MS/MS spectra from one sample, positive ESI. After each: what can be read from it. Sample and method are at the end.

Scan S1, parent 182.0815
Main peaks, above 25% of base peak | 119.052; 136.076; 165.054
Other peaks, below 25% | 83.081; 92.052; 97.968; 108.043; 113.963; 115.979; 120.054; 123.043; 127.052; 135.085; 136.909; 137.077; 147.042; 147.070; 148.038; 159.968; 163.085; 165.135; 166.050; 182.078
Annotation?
The ion is C9H12NO3+. This scan alone may not settle the call. RT 0.5 min.

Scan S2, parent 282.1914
Main peaks, above 25% of base peak | 132.102 [C6H14NO2+ (loss of C6H14O4)]
Other peaks, below 25% | 86.096 [C5H12N+ (loss of C7H16O6)]; 88.098; 96.045; 112.086; 127.023; 131.021; 134.109; 136.041; 150.078; 151.077; 152.056; 152.098; 159.032; 183.173; 197.059; 200.987; 209.131; 211.078; 215.000; 217.984; 218.079; 219.064; 220.111; 223.189; 229.034; 235.051
Annotation?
Likely formula C12H27NO6 ([M+H]+, ion C12H28NO6+). This scan alone may not settle the call. Confidence 0.72. RT 0.5 min.
Chance of each structure for C12H27NO6 [M+H]+: OCCOCCOCCOCCN(CCO)CCO 0.13; OCCOCCNCCOCCOCCOCCO 0.05; something else 0.82

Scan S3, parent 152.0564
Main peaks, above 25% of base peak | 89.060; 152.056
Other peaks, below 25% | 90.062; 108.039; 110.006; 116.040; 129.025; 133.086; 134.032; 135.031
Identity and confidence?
Best ion formula, uncertain: C5H6N5O+. This scan alone may not settle the call. Much of the strong signal is not assigned to this ion. RT 0.6 min.

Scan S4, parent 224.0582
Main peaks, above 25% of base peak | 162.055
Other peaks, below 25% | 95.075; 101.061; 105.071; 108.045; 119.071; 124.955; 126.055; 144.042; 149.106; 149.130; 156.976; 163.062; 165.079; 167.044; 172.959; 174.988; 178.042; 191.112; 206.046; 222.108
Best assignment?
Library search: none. No formula scored well. Small ions: 119.071 C5H11O3+, 108.045 C6H6NO+, 101.061 C5H9O2+. RT 0.6 min.

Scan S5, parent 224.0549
Main peaks, above 25% of base peak | 162.057 [C9H8NO2+ (loss of CH2O3)]
Other peaks, below 25% | 79.054 [C6H7+ (loss of C4H3NO5)]; 106.067; 114.095; 116.050 [C8H6N+ (loss of C2H4O5)]; 134.062; 138.991; 144.041; 163.059; 164.035 [C8H6NO3+ (loss of C2H4O2)]; 179.121; 181.047; 190.044; 203.941; 205.096; 206.047 [C10H8NO4+ (loss of H2O)]; 206.083; 207.045; 218.925
Annotation?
Likely formula C10H9NO5 ([M+H]+, ion C10H10NO5+). This scan alone may not settle the call. Confidence 0.91. RT 0.6 min.
Chance of each structure for C10H9NO5 [M+H]+: 2,3-dihydro-3,5-dihydroxy-2-oxo-3-indoleacetic acid, O=C(O)CC1(O)C(=O)Nc2ccc(O)cc21 0.32; 3-(2-carboxyethanimidoyl)-2-hydroxybenzoic acid, N=C(CC(=O)O)c1cccc(C(=O)O)c1O 0.03; something else 0.65

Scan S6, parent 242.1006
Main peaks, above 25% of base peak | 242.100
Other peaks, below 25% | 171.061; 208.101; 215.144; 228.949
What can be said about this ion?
Best ion formula, uncertain: C9H17NNaO5+. This ion alone may not settle the call. RT 1.1 min.

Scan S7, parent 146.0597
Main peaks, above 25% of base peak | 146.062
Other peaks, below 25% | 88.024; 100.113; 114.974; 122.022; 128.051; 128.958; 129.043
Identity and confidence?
Best ion formula, uncertain: C9H8NO+. RT 1.1 min.

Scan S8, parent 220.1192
Main peaks, above 25% of base peak | 90.055 [C3H8NO2+ (loss of C6H10O3)]; 220.118 [precursor]
Other peaks, below 25% | 91.055; 95.048; 98.026; 103.073; 113.058; 116.037; 117.031; 119.050; 119.090; 124.074; 125.081; 130.087; 131.071; 135.115; 136.050; 142.087 [C7H12NO2+ (loss of C2H6O3)]; 146.064; 147.009; 147.024; 150.017; 156.141; 160.067; 160.095; 165.020; 173.139; 177.138; 183.063; 184.098 [C9H14NO3+ (loss of 2 H2O)]; 190.850; 191.006; 195.940; 202.110; 202.237; 203.112
What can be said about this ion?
Likely pantothenic acid, CC(C)(CO)C(O)C(=O)NCCC(=O)O (C9H17NO5, [M+H]+). This scan alone may not settle the call. Confidence 0.87. RT 1.2 min.
Chance of each structure for C9H17NO5 [M+H]+: pantothenic acid, CC(C)(CO)C(O)C(=O)NCCC(=O)O 0.87; something else 0.13

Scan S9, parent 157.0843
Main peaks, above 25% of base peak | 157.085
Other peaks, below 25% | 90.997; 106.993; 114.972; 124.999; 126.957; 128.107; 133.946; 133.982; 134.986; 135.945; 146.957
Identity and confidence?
Best ion formula, uncertain: C6H14NaO3+. This spectrum alone may not be enough to confirm it. RT 1.2 min.

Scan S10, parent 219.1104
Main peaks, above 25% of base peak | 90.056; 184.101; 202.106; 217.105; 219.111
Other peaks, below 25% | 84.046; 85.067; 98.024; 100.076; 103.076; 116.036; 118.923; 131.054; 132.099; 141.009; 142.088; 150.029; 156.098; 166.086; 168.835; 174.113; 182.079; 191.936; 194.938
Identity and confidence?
Best ion formula, uncertain: C10H16N2NaO2+. This ion alone may not settle the call. RT 1.3 min.

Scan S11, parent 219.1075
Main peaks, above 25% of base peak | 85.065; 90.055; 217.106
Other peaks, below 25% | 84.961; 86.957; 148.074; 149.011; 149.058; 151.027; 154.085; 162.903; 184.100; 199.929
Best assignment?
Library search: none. No formula scored well. Small ions: 90.055 C3H8NO2+, 85.065 C5H9O+. RT 1.3 min.

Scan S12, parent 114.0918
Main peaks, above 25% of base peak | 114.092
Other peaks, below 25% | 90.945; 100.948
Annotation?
The ion is C6H12NO+. This scan alone may not settle the call. RT 1.8 min.

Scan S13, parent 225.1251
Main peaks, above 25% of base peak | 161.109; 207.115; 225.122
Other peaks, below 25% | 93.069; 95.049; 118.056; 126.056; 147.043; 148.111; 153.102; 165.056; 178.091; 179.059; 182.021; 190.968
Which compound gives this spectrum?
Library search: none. Candidate ion formulas, none certain: C9H22O4P+ (score 0.45, explains 45%). Losses from the precursor: H2O to 207.115, CH2O2 + H2O to 161.109. Small ions: 126.056 C6H8NO2+, 93.069 C7H9+. RT 2.0 min.

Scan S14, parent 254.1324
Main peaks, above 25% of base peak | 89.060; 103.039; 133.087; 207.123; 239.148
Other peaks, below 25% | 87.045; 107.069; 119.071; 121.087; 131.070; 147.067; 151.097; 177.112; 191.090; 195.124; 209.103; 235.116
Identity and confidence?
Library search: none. No formula scored well. RT 2.0 min.

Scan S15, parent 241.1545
Main peaks, above 25% of base peak | 89.060; 90.063; 133.086; 134.089; 178.116; 239.149
Other peaks, below 25% | 84.080; 87.044 [C4H7O2+ (loss of C8H14N2O)]; 91.066; 98.058; 108.077; 134.031; 135.093; 136.094; 151.097; 152.107; 153.102 [C8H13N2O+ (loss of C4H8O2)]; 156.114; 159.988; 165.057; 172.947; 176.093; 177.115; 179.120 [C10H15N2O+ (loss of C2H6O2)]; 195.123; 196.128; 204.107; 222.142; 223.040; 223.091; 230.041
What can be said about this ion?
Best ion formula, uncertain: C12H21N2O3+. This scan alone may not settle the call. Confidence 0.72. RT 2.0 min.

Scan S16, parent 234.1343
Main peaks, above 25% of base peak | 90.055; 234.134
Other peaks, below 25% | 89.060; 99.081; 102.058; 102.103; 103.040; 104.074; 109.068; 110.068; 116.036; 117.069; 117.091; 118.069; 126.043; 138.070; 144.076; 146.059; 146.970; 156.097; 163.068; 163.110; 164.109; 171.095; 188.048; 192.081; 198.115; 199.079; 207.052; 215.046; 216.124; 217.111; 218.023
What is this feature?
Best ion formula, uncertain: C10H20NO5+. RT 2.1 min.

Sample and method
Source: Homo sapiens
Mass spectrometer: maXis
Preparation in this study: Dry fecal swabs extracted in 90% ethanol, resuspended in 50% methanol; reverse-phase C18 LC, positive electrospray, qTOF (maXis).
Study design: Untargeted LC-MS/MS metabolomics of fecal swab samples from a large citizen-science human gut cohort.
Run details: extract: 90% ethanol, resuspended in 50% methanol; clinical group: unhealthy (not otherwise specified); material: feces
Data set: AmericanGut3K dataset
